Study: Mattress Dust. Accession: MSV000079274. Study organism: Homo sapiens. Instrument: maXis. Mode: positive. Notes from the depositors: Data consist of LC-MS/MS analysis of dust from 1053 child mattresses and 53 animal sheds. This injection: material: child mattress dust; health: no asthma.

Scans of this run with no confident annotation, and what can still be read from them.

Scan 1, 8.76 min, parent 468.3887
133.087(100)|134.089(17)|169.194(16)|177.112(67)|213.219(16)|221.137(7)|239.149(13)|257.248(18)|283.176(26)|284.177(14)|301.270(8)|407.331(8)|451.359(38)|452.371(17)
[M+NH4]+ of C24H50O7; a weak lead is Hexaethylene glycol monododecyl ether, CCCCCCCCCCCCOCCOCCOCCOCCOCCOCCO or something close to it. (p = 0.53).
Fragment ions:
  451.359: C24H51O7+
  283.176: C12H27O7+
  257.248: C16H33O2+
  239.149: C10H23O6+
  213.219: C14H29O+
  169.194: C12H25+
Candidates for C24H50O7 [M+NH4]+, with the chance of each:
  Hexaethylene glycol monododecyl ether, CCCCCCCCCCCCOCCOCCOCCOCCOCCOCCO, p=0.53
  other, p=0.47

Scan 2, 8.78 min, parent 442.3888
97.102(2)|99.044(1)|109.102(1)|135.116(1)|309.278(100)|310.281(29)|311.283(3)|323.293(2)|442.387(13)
Best ion formula, uncertain: C26H52NO4+. This scan alone may not settle the call. (p = 0.87).
Fragment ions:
  442.387: C26H52NO4+ precursor
  309.278: C20H37O2+

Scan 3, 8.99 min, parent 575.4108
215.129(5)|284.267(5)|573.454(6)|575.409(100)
Ion C29H60NaO9+, likely [M+Na]+ of C29H60O9; structure open. This ion alone may not settle the call. (p = 0.92).
Fragment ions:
  575.409: C29H60NaO9+ precursor
  215.129: C11H19O4+

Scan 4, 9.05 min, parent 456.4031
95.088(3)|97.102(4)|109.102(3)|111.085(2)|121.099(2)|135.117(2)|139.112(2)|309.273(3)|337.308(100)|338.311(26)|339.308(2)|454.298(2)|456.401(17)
Candidate ion formulas, none certain: C27H54NO4+ (score 0.61, explains 58%).

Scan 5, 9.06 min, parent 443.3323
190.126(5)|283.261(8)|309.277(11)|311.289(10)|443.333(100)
Ion C23H48NaO6+, likely [M+Na]+ of C23H48O6; structure open. Class: Organooxygen compounds. This ion alone may not settle the call. (p = 0.87).
Fragment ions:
  443.333: C23H48NaO6+ precursor
  283.261: C18H35O2+

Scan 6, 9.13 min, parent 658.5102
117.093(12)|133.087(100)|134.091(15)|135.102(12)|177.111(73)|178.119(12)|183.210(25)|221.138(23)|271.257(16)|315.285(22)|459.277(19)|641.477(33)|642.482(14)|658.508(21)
[M+NH4]+ of C33H68O11; a weak lead is C13-Alcohol-10-ethoxylate, CCCCCCCCCCCCCOCCOCCOCCOCCOCCOCCOCCOCCOCCOCCO or something close to it. (p = 0.52).
Fragment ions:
  658.508: C33H72NO11+ precursor
  641.477: C33H69O11+
  459.277: C20H43O11+
  221.138: C10H21O5+
  183.210: C13H27+
  135.102: C6H15O3+
  117.093: C6H13O2+
Candidates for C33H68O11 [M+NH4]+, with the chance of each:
  C13-Alcohol-10-ethoxylate, CCCCCCCCCCCCCOCCOCCOCCOCCOCCOCCOCCOCCOCCOCCO, p=0.41
  CC(C)CCCCCCCCCCOCCOCCOCCOCCOCCOCCOCCOCCOCCOCCO, p=0.04
  other, p=0.55

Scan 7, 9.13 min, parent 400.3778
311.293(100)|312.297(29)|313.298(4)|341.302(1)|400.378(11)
[M]+ of C24H50NO3; a weak lead is 2-hydroxyethyl-dimethyl-(2-octadecanoyloxyethyl)azanium, CCCCCCCCCCCCCCCCCC(=O)OCC[N+](C)(C)CCO or something close to it. (p = 0.59).
Fragment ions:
  400.378: C24H50NO3+ precursor
  311.293: C20H39O2+
Candidates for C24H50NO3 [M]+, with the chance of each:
  2-hydroxyethyl-dimethyl-(2-octadecanoyloxyethyl)azanium, CCCCCCCCCCCCCCCCCC(=O)OCC[N+](C)(C)CCO, p=0.59
  other, p=0.41

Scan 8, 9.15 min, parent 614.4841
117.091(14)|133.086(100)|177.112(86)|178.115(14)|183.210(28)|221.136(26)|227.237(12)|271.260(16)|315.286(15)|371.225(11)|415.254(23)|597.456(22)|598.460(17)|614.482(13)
[M+NH4]+ of C31H64O10; a weak lead is CCCCCCCCCCCCCOCCOCCOCCOCCOCCOCCOCCOCCOCCO or something close to it. Class: Organooxygen compounds. (p = 0.51).
Fragment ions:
  614.482: C31H68NO10+ precursor
  597.456: C31H65O10+
  415.254: C18H39O10+
  371.225: C16H35O9+
  315.286: C19H39O3+
  271.260: C17H35O2+
  227.237: C15H31O+
  221.136: C10H21O5+
  183.210: C13H27+
  117.091: C6H13O2+
Candidates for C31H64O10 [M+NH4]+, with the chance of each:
  CCCCCCCCCCCCCOCCOCCOCCOCCOCCOCCOCCOCCOCCO, p=0.37
  CC(C)CCCCCCCCCCOCCOCCOCCOCCOCCOCCOCCOCCOCCO, p=0.06
  CCCCCCCCCCC(C)COCCOCCOCCOCCOCCOCCOCCOCCOCCO, p=0.04
  other, p=0.53

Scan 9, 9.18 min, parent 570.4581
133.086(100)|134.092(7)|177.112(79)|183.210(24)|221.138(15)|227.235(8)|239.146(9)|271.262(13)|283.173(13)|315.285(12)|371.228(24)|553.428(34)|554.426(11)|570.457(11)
Ion C29H64NO9+, likely [M+NH4]+ of C29H60O9; structure open. This scan alone may not settle the call. (p = 0.93).
Fragment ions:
  570.457: C29H64NO9+ precursor
  554.426: C28H60NO9+
  553.428: C29H61O9+
  371.228: C16H35O9+
  283.173: C12H27O7+
  271.262: C17H35O2+
  227.235: C15H31O+
  221.138: C10H21O5+
  183.210: C13H27+
Candidates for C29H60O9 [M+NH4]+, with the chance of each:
  CCCCCCCCCCCCCOCCOCCOCCOCCOCCOCCOCCOCCO, p=0.25
  CC(C)CCCCCCCCCCOCCOCCOCCOCCOCCOCCOCCOCCO, p=0.09
  other, p=0.66

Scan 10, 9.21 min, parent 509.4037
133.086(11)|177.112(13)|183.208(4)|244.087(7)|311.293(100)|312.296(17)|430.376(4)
Best ion formula, uncertain: C27H57O8+. This ion alone may not settle the call. Some main peaks are unassigned, so the spectrum may be mixed.

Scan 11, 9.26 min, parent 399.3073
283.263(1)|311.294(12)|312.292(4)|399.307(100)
[M+Na]+ of C21H44O5; a weak lead is 2-[2-[2-(2-tridecan-7-yloxyethoxy)ethoxy]ethoxy]ethanol, CCCCCCC(CCCCCC)OCCOCCOCCOCCO or something close to it. This ion alone may not settle the call. (p = 0.52).
Fragment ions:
  399.307: C21H44NaO5+ precursor
  311.294: C20H39O2+
  283.263: C18H35O2+

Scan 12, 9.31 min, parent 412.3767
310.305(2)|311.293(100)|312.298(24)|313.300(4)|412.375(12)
Best ion formula, uncertain: C25H50NO3+. (p = 0.74).
Fragment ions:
  412.375: C25H50NO3+ precursor
  311.293: C20H39O2+
Candidates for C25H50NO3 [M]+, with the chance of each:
  2-(4-methylmorpholin-4-ium-4-yl)ethyl octadecanoate, CCCCCCCCCCCCCCCCCC(=O)OCC[N+]1(C)CCOCC1, p=0.24
  other, p=0.76

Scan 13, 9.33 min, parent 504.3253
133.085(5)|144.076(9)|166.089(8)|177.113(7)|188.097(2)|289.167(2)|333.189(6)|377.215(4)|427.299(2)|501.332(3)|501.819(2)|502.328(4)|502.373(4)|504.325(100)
Candidate ion formulas, none certain: C29H47NO4P+ (score 0.54, explains 73%). If right, neutral C29H46NO4P, [M+H]+.

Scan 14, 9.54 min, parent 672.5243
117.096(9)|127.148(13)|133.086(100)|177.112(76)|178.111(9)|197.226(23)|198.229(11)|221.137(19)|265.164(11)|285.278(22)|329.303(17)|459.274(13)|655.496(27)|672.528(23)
[M+NH4]+ of C34H70O11; a weak lead is CCCCCCCCCCCCCCOCCOCCOCCOCCOCCOCCOCCOCCOCCOCCO or something close to it. (p = 0.51).
Fragment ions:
  672.528: C34H74NO11+ precursor
  655.496: C34H71O11+
  459.274: C20H43O11+
  329.303: C20H41O3+
  285.278: C18H37O2+
  265.164: C12H25O6+
  221.137: C10H21O5+
  197.226: C14H29+
  127.148: C9H19+
Candidates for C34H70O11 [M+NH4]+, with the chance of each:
  CCCCCCCCCCCCCCOCCOCCOCCOCCOCCOCCOCCOCCOCCOCCO, p=0.51
  other, p=0.49

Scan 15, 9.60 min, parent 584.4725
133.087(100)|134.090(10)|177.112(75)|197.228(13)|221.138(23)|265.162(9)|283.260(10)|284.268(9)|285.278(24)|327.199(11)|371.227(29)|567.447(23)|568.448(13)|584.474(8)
[M+NH4]+ of C30H62O9; a weak lead is CCCCCCCCCCCCCCOCCOCCOCCOCCOCCOCCOCCOCCO or something close to it. (p = 0.51).
Fragment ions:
  584.474: C30H66NO9+ precursor
  568.448: C29H62NO9+
  567.447: C30H63O9+
  371.227: C16H35O9+
  327.199: C14H31O8+
  285.278: C18H37O2+
  283.260: C18H35O2+
  265.162: C12H25O6+
  221.138: C10H21O5+
  197.228: C14H29+
Candidates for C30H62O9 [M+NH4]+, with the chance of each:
  CCCCCCCCCCCCCCOCCOCCOCCOCCOCCOCCOCCOCCO, p=0.51
  other, p=0.49

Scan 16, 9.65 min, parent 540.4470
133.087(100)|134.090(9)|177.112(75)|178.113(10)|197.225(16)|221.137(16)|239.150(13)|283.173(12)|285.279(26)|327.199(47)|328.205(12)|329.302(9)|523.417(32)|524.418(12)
Ion C28H62NO8+, likely [M+NH4]+ of C28H58O8; structure open. Class: Organooxygen compounds. This scan alone may not settle the call. (p = 0.85).
Fragment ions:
  523.417: C28H59O8+
  327.199: C14H31O8+
  285.279: C18H37O2+
  283.173: C12H27O7+
  239.150: C10H23O6+
  197.225: C14H29+
Candidates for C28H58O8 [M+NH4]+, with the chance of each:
  CCCCCCCCCCCCCCOCCOCCOCCOCCOCCOCCOCCO, p=0.36
  other, p=0.64

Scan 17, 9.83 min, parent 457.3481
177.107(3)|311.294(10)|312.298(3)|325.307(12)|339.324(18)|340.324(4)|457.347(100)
Best ion formula, uncertain: C24H50NaO6+. This ion alone may not settle the call. (p = 0.69).
Fragment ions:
  457.347: C24H50NaO6+ precursor
  339.324: C22H43O2+
  325.307: C21H41O2+
  311.294: C20H39O2+

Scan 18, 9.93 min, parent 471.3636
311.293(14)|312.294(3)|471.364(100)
[M+Na]+ of C25H52O6; a weak lead is CCCCCCCCCCCCCCCOCCOCCOCCOCCOCCO or something close to it. This ion alone may not settle the call. (p = 0.50).
Fragment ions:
  471.364: C25H52NaO6+ precursor
  311.293: C20H39O2+

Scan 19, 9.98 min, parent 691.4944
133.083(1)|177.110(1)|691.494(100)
Best ion formula, uncertain: C35H72NaO11+. This ion alone may not settle the call.

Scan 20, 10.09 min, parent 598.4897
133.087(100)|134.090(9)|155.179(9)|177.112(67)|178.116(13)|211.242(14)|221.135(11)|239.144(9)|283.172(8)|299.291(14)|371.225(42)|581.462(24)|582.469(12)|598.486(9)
[M+NH4]+ of C31H64O9; a weak lead is CCCCCCCCCCCCCCCOCCOCCOCCOCCOCCOCCOCCOCCO or something close to it. Class: Organooxygen compounds. (p = 0.51).
Fragment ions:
  598.486: C31H68NO9+ precursor
  581.462: C31H65O9+
  371.225: C16H35O9+
  299.291: C19H39O2+
  239.144: C17H19O+
  211.242: C15H31+
  155.179: C11H23+
Candidates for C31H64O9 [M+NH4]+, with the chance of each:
  CCCCCCCCCCCCCCCOCCOCCOCCOCCOCCOCCOCCOCCO, p=0.41
  other, p=0.59

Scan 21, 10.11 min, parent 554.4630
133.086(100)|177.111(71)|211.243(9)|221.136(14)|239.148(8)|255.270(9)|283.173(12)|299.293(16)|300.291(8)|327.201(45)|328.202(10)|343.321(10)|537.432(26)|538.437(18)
[M+NH4]+ of C29H60O8; a weak lead is CCCCCCCCCCCCCCCOCCOCCOCCOCCOCCOCCOCCO or something close to it. (p = 0.54).
Fragment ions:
  538.437: C28H60NO8+
  537.432: C29H61O8+
  327.201: C14H31O8+
  300.291: C18H38NO2+
  299.293: C19H39O2+
  283.173: C12H27O7+
  255.270: C17H35O+
  239.148: C10H23O6+
  211.243: C15H31+
Candidates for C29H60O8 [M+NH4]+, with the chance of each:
  CCCCCCCCCCCCCCCOCCOCCOCCOCCOCCOCCOCCO, p=0.54
  other, p=0.46

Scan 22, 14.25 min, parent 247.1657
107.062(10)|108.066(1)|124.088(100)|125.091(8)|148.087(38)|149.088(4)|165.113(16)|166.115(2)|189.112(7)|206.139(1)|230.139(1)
Best ion formula, uncertain: C12H19N6+. (p = 0.74).
Fragment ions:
  189.112: C10H13N4+
  165.113: C8H13N4+
  148.087: C8H10N3+
  124.088: C6H10N3+
  107.062: C6H7N2+
